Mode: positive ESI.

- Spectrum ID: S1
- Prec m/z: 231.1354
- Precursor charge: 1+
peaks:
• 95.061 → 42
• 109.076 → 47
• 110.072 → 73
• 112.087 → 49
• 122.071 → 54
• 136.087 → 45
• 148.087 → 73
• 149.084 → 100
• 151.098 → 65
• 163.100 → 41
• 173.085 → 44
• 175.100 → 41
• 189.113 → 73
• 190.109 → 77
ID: Tentative formulas, best first: C10H19N2O4+ (60% of fragment height). By mass alone: 109.076 C6H9N2+, 95.061 C5H7N2+. It comes off at 644 s.

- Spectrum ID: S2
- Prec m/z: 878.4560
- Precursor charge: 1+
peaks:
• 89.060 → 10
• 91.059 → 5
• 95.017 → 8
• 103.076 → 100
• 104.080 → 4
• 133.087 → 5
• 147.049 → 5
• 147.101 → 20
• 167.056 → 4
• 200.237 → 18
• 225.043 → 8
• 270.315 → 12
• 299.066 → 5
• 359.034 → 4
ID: Best ion formula, uncertain: C38H72NO21+. It comes off at 645 s.
Structure candidates for C38H71NO21 [M+H]+, most likely first: COCCOCCOCCOCCOCCOCCOCCOCCOCCOCCOCCOCCOCCOCCOCCOCCOC(=O)ON1C(=O)CCC1=O: 0.13 | not listed: 0.87
Annotated peaks: 89.060 C4H9O2+ | 103.076 C5H11O2+ | 133.087 C6H13O3+ | 147.101 C7H15O3+ | 200.237 C13H30N+ | 270.315 C18H40N+

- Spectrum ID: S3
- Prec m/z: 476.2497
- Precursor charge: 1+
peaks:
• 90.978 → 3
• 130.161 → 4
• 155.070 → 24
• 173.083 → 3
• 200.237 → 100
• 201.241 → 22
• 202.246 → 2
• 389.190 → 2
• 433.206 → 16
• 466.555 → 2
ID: Tentative formulas, best first: C22H38NO10+ (67% of fragment height). It comes off at 638 s.

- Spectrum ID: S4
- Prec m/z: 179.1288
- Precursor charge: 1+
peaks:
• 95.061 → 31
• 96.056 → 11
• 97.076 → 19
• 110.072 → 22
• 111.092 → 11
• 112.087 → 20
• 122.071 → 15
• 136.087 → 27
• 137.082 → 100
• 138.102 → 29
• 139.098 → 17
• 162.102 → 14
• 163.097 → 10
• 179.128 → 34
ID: Composition C9H15N4+; not identified further. This scan alone may not settle the call. It comes off at 642 s.
Annotated peaks: 95.061 C5H7N2+ (loss of C4H8N2) | 96.056 C4H6N3+ (loss of C5H9N) | 97.076 C5H9N2+ (loss of C4H6N2) | 110.072 C5H8N3+ (loss of C4H7N) | 111.092 C6H11N2+ (loss of C3H4N2) | 112.087 C5H10N3+ (loss of C4H5N) | 122.071 C6H8N3+ (loss of C3H7N) | 136.087 C7H10N3+ (loss of C2H5N) | 137.082 C6H9N4+ (loss of C3H6) | 138.102 C7H12N3+ (loss of C2H3N) | 139.098 C6H11N4+ (loss of C3H4) | 162.102 C9H12N3+ (loss of NH3) | 163.097 C8H11N4+ (loss of CH4) | 179.128 C9H15N4+ precursor

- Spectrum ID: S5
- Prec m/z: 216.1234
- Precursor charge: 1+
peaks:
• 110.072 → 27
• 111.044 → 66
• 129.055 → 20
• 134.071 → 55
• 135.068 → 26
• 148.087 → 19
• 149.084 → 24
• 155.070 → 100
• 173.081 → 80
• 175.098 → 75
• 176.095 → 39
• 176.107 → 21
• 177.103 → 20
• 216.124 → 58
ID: Best ion formula, uncertain: C9H15N5Na+. Another ion of the same compound would help confirm this. It comes off at 643 s.
Annotated peaks: 110.072 C5H8N3+ | 134.071 C7H8N3+ (loss of C2H7N2Na) | 135.068 C6H7N4+ (loss of C3H8NNa) | 148.087 C8H10N3+ (loss of CH5N2Na) | 173.081 C7H10N4Na+ (loss of C2H5N) | 175.098 C9H11N4+ (loss of H4NNa) | 216.124 C9H15N5Na+ precursor

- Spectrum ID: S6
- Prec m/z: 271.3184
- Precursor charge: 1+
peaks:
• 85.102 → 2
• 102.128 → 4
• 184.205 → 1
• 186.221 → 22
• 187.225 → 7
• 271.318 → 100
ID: Composition C18H40N+; not identified further. Class: Organonitrogen compounds. What was isolated is the M+1 isotope of that ion. It comes off at 646 s.

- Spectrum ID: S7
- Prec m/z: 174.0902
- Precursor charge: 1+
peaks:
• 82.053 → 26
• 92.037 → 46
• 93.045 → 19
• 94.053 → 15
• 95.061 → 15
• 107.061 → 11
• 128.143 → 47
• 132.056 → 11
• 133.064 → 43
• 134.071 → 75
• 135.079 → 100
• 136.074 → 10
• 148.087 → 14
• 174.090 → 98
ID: Unassigned. It comes off at 631 s.

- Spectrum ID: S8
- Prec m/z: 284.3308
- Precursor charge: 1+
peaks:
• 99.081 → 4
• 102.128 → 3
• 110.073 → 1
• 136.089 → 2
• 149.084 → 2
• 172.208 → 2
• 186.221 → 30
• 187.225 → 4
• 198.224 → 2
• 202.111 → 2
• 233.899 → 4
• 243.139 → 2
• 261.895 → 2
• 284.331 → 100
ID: Best ion formula, uncertain: C19H42N+. This scan alone may not settle the call. It comes off at 634 s.
Annotated peaks: 102.128 C6H16N+ | 186.221 C12H28N+ (loss of C7H14) | 284.331 C19H42N+ precursor

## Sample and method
Organism: Homo sapiens
Instrument: Q Exactive
Preparation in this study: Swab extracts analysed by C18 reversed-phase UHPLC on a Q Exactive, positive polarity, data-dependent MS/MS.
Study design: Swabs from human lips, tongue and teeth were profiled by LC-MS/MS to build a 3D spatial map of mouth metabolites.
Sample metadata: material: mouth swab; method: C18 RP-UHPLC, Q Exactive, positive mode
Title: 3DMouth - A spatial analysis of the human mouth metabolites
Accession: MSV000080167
